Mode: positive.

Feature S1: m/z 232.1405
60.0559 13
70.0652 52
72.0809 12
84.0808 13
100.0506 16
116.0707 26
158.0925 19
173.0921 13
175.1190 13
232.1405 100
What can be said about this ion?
[M+H]+ of C8H17N5O3; a weak lead is Gly-Arg, N=C(N)NCCCC(NC(=O)CN)C(=O)O or something close to it. Class: Carboxylic acids and derivatives. Estimated probability 0.65. Retention 19 s.
Structure candidates for C8H17N5O3 [M+H]+, most likely first: Gly-Arg, N=C(N)NCCCC(NC(=O)CN)C(=O)O, p=0.65; Arginylglycine, N=C(N)NCCCC(N)C(=O)NCC(=O)O, p=0.03; something else, p=0.32
Peak formulas, by exact mass: 232.1405 C8H18N5O3+ (precursor); 175.1190 C6H15N4O2+ (loss of C2H3NO); 173.0921 C7H13N2O3+ (loss of CH5N3); 158.0925 C6H12N3O2+ (loss of C2H6N2O); 116.0707 C5H10NO2+; 100.0506 C3H6N3O+; 84.0808 C5H10N+; 72.0809 C4H10N+; 70.0652 C4H8N+

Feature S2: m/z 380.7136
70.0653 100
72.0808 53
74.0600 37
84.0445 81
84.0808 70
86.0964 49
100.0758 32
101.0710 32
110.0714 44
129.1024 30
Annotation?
Fragments with one fitting formula: 129.1024 C6H13N2O+, 110.0714 C5H8N3+, 101.0710 C4H9N2O+, 100.0758 C5H10NO+, 86.0964 C5H12N+, 84.0808 C5H10N+, 84.0445 C4H6NO+, 74.0600 C3H8NO+, 72.0808 C4H10N+, 70.0653 C4H8N+. Possible markers: 110.0714 (histidine immonium), 86.0964 (leucine or isoleucine immonium), 84.0808 (lysine or pipecolate immonium). Retention 67 s.

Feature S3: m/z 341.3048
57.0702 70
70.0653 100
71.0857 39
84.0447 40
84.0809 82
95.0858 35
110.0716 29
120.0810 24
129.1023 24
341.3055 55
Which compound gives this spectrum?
Fragments with one fitting formula: 129.1023 C6H13N2O+, 120.0810 C8H10N+, 95.0858 C7H11+, 84.0809 C5H10N+, 84.0447 C4H6NO+, 71.0857 C5H11+, 70.0653 C4H8N+, 57.0702 C4H9+. Possible markers: 120.0810 (phenylalanine immonium), 84.0809 (lysine or pipecolate immonium), 84.0447 (glutamate or glutamine fragment). Retention 70 s.

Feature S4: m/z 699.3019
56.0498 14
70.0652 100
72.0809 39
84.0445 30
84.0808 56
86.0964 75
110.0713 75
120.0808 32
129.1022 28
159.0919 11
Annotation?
Fragments with one fitting formula: 159.0919 C10H11N2+, 129.1022 C6H13N2O+, 120.0808 C8H10N+, 110.0713 C5H8N3+, 86.0964 C5H12N+, 84.0808 C5H10N+, 84.0445 C4H6NO+, 72.0809 C4H10N+, 70.0652 C4H8N+, 56.0498 C3H6N+. Possible markers: 120.0808 (phenylalanine immonium), 110.0713 (histidine immonium), 86.0964 (leucine or isoleucine immonium). Retention 151 s.

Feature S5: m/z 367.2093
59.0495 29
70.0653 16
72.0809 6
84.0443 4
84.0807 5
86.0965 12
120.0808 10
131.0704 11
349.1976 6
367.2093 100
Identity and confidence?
Fragments with one fitting formula: 131.0704 C6H11O3+, 120.0808 C8H10N+, 86.0965 C5H12N+, 84.0807 C5H10N+, 84.0443 C4H6NO+, 72.0809 C4H10N+, 70.0653 C4H8N+, 59.0495 C3H7O+. Possible markers: 120.0808 (phenylalanine immonium), 86.0965 (leucine or isoleucine immonium), 84.0807 (lysine or pipecolate immonium). Retention 151 s.

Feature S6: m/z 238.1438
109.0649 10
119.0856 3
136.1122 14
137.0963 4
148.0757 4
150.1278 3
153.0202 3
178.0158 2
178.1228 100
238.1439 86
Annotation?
C13H20NO3+; most likely C13H19NO3 as [M+H]+. No structure assigned. Estimated probability 0.87. Retention 166 s.
Peak formulas, by exact mass: 238.1439 C13H20NO3+ (precursor); 178.1228 C11H16NO+ (loss of C2H4O2); 137.0963 C9H13O+; 136.1122 C9H14N+; 109.0649 C7H9O+

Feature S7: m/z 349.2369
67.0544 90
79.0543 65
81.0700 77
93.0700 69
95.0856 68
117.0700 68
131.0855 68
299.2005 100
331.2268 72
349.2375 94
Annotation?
Losses from the precursor: H2O to 331.2268. Fragments with one fitting formula: 131.0855 C10H11+, 117.0700 C9H9+, 95.0856 C7H11+, 93.0700 C7H9+, 81.0700 C6H9+, 79.0543 C6H7+, 67.0544 C5H7+. Retention 169 s.

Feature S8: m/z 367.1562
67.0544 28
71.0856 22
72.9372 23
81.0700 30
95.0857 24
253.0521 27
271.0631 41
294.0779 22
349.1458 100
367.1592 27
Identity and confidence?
Candidate ion formulas, none certain: C19H27O5S+ (86% of fragment height); C22H24ClN2O+ (86% of fragment height). Losses from the precursor: H2O to 349.1458. Fragments with one fitting formula: 95.0857 C7H11+, 81.0700 C6H9+, 71.0856 C5H11+, 67.0544 C5H7+. Retention 173 s.

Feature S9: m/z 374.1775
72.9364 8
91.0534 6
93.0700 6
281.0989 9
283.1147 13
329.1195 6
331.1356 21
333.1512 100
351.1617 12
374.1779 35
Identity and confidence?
Reads as iron adduct ion (FeC17H35N2OCl+). Estimated probability 0.57. Retention 180 s.

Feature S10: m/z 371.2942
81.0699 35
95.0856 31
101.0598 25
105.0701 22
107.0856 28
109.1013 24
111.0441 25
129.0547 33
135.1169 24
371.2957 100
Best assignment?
Likely Methyl Deoxycholate, COC(=O)CCC(C)C1CCC2C3CCC4CC(O)CCC4(C)C3CC(O)C12C or a close isomer (C25H42O4, [M+H-2H2O]+). Class: Steroids and steroid derivatives. Estimated probability 0.81. Retention 183 s.
Structure candidates, most likely first: Methyl Deoxycholate, COC(=O)CCC(C)C1CCC2C3CCC4CC(O)CCC4(C)C3CC(O)C12C as [M+H-2H2O]+, p=0.46; COC(=O)CCC(C)C1CCC2C3C(O)CC4CC(O)CCC4(C)C3CCC12C as [M+H-2H2O]+, p=0.06; COC(=O)CCC(C)C1CCC2C3CCC4C=CCCC4(C)C3CC(O)C12C as [M+H-H2O]+, p=0.05; COC(=O)CCC(C)C1CCC2C3CCC4CC(O)CCC4(C)C3C(O)CC12C as [M+H-2H2O]+, p=0.05; CC(CCC(=O)O)C1(C)CCC2C3C(O)CC4CC(O)CCC4(C)C3CCC21C as [M+H-2H2O]+, p=0.03; something else, p=0.35
Peak formulas, by exact mass: 371.2957 C25H39O2+ (precursor); 135.1169 C10H15+; 111.0441 C6H7O2+; 109.1013 C8H13+; 107.0856 C8H11+; 105.0701 C8H9+; 101.0598 C5H9O2+; 95.0856 C7H11+; 81.0699 C6H9+

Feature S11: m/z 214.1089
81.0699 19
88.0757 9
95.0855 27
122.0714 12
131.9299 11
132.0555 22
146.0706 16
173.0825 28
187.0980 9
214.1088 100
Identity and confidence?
Ion formula probably C11H12N5+. Estimated probability 0.83. Retention 265 s.
Peak formulas, by exact mass: 214.1088 C11H12N5+ (precursor); 187.0980 C10H11N4+ (loss of HCN); 173.0825 C9H9N4+ (loss of C2H3N); 146.0706 C8H8N3+ (loss of C3H4N2); 132.0555 C7H6N3+ (loss of C4H6N2); 122.0714 C6H8N3+ (loss of C5H4N2); 81.0699 C6H9+

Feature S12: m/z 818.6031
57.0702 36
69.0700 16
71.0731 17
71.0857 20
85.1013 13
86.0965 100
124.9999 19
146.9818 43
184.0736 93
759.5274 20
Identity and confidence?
Fragments with one fitting formula: 86.0965 C5H12N+, 85.1013 C6H13+, 71.0857 C5H11+, 69.0700 C5H9+, 57.0702 C4H9+. Retention 336 s.

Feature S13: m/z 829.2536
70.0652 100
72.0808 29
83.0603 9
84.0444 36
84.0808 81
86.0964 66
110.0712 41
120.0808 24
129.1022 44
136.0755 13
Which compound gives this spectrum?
Fragments with one fitting formula: 129.1022 C6H13N2O+, 120.0808 C8H10N+, 110.0712 C5H8N3+, 86.0964 C5H12N+, 84.0808 C5H10N+, 84.0444 C4H6NO+, 83.0603 C4H7N2+, 72.0808 C4H10N+, 70.0652 C4H8N+. Possible markers: 120.0808 (phenylalanine immonium), 110.0712 (histidine immonium), 86.0964 (leucine or isoleucine immonium). Retention 361 s.

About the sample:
Sample origin: Mus musculus
Acquired on: Q Exactive
Setting: 7.5 cm from anus
Method: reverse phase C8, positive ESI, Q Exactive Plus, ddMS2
Health: healthy
Time: 12 days post infection
Material: large intestine tissue
Treatment: uninfected control
Data set: Mice GIMap Large-Intestine Positive
